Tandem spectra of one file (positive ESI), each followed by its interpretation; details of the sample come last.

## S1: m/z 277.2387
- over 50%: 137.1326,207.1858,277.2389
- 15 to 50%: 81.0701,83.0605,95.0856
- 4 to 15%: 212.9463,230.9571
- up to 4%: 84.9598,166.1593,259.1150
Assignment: Tentatively CC1(C)CC(NCCC#N)CC(C)(CNCCC#N)C1 (C16H28N4, [M+H]+). Class: Organonitrogen compounds. Estimated probability 0.66. Elutes at 0.5 min.
Peak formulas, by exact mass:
- 277.2389 C16H29N4+ precursor
- 207.1858 C13H23N2+ (loss of C3H6N2)
- 137.1326 C10H17+ (loss of C6H12N4)
- 95.0856 C7H11+ (loss of C9H18N4)
- 83.0605 C4H7N2+ (loss of C12H22N2)
- 81.0701 C6H9+ (loss of C10H20N4)
Possible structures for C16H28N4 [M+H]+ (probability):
- 0.66 CC1(C)CC(NCCC#N)CC(C)(CNCCC#N)C1
- 0.04 [C-]#[N+]CCNC1CC(C)(C)CC(C)(CNCCC#N)C1
- 0.03 CC1(C)CCC(NCCC#N)CC1(C)CNCCC#N
- 0.27 not listed

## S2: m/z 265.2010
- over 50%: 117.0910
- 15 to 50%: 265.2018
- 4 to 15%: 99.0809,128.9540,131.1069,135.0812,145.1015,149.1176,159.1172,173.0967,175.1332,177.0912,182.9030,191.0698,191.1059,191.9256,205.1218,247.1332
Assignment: Candidate ion formulas, none certain: C13H29O5+ (40% of fragment height). The first would be C13H28O5 as [M+H]+. Assuming C13H29O5+: assigned ions: 175.1332 C9H19O3+, 149.1176 C7H17O3+, 145.1015 C11H13+, 135.0812 C9H11O+, 131.1069 C7H15O2+, 117.0910 C6H13O2+, 99.0809 C6H11O+. Elutes at 0.9 min.

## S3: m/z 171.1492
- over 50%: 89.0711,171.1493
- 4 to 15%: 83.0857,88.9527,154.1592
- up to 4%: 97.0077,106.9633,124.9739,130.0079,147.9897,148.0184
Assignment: Ion formula probably C9H19N2O+. The call may need more than this one scan. Estimated probability 0.78. Elutes at 0.9 min.
Peak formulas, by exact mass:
- 171.1493 C9H19N2O+ precursor
- 89.0711 C3H9N2O+ (loss of C6H10)
- 83.0857 C6H11+ (loss of C3H8N2O)
Possible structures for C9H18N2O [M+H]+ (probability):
- 0.06 2-amino-N-cyclohexylpropanamide, CC(N)C(=O)NC1CCCCC1
- 0.03 2-(methylamino)-N-(1-methylcyclopentyl)acetamide, CNCC(=O)NC1(C)CCCC1
- 0.03 1-Cyclohexyl-3-ethylurea, CCNC(=O)NC1CCCCC1
- 0.88 not listed

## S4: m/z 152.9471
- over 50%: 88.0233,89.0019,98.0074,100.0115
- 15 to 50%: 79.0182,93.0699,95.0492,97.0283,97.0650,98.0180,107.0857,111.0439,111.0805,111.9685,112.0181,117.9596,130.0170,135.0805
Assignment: No annotation. Elutes at 1.1 min.

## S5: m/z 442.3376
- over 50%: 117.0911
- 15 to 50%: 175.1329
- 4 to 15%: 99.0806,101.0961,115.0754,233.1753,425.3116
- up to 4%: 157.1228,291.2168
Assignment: Likely PPG (7), CC(O)COC(C)COC(C)COC(C)COC(C)COC(C)COC(C)CO (C21H44O8, [M+NH4]+). Class: Organooxygen compounds. Estimated probability 0.76. Elutes at 1.1 min.
Peak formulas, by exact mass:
- 425.3116 C21H45O8+ (loss of NH3)
- 233.1753 C12H25O4+
- 175.1329 C9H19O3+
- 117.0911 C6H13O2+
- 115.0754 C6H11O2+
- 101.0961 C6H13O+
- 99.0806 C6H11O+
Possible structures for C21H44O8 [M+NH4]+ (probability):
- 0.76 PPG (7), CC(O)COC(C)COC(C)COC(C)COC(C)COC(C)COC(C)CO
- 0.04 CC(O)COCC(C)OCC(C)OCC(C)OCC(C)OCC(C)OCC(C)O
- 0.20 not listed

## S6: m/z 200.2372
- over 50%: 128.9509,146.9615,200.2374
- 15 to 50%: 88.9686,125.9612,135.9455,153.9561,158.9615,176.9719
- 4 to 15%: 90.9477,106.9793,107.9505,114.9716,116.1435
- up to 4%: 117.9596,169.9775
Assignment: Ion formula probably C13H30N+. The call may need more than this one scan. Much of the strong signal is not assigned to this ion. Elutes at 1.3 min.

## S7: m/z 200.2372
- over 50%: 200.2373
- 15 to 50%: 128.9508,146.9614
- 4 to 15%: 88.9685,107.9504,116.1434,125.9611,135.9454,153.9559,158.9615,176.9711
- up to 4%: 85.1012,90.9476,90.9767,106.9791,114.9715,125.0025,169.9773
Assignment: Ion formula probably C13H30N+. The call may need more than this one scan. Much of the strong signal is not assigned to this ion. Elutes at 4.2 min.

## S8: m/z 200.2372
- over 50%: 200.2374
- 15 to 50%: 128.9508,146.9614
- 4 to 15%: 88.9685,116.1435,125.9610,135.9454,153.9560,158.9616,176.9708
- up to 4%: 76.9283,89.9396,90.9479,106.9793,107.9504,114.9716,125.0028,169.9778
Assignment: Ion formula probably C13H30N+. The call may need more than this one scan. Elutes at 5.8 min.

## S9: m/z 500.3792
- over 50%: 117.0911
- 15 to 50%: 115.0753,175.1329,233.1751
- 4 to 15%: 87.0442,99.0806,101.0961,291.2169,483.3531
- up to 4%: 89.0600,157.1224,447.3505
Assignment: Likely PPG (8), CC(O)COC(C)COC(C)COC(C)COC(C)COC(C)COC(C)COC(C)CO (C24H50O9, [M+NH4]+). Class: Organooxygen compounds. Estimated probability 0.77. Elutes at 6.7 min.
Peak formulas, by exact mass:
- 483.3531 C24H51O9+ (loss of NH3)
- 233.1751 C12H25O4+
- 175.1329 C9H19O3+
- 117.0911 C6H13O2+
- 115.0753 C6H11O2+
- 101.0961 C6H13O+
- 99.0806 C6H11O+
- 87.0442 C4H7O2+
Possible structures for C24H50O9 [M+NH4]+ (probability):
- 0.77 PPG (8), CC(O)COC(C)COC(C)COC(C)COC(C)COC(C)COC(C)COC(C)CO
- 0.05 OCCCOCCCOCCCOCCCOCCCOCCCOCCCOCCCO
- 0.04 CC(O)COC(C)COC(C)COC(C)COCC(C)OCC(C)OCC(C)OCC(C)O
- 0.14 not listed

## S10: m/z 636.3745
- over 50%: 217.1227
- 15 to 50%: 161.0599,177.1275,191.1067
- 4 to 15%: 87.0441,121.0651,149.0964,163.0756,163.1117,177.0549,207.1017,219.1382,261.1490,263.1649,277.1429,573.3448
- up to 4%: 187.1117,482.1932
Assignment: Ion formula probably C34H54NO10+. Estimated probability 0.68. Elutes at 10.4 min.
Peak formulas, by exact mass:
- 277.1429 C16H21O4+
- 263.1649 C16H23O3+
- 261.1490 C16H21O3+
- 219.1382 C14H19O2+
- 217.1227 C14H17O2+
- 207.1017 C12H15O3+
- 191.1067 C12H15O2+
- 177.1275 C12H17O+
- 177.0549 C10H9O3+
- 163.1117 C11H15O+
- 163.0756 C10H11O2+
- 161.0599 C10H9O2+
- 149.0964 C10H13O+
- 121.0651 C8H9O+
- 87.0441 C4H7O2+

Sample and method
Instrument: Q Exactive
Method: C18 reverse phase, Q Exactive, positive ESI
Run type: blank
Project: Lab ETNP 2017 and 2018
Keywords: DOM, marine metabolomes
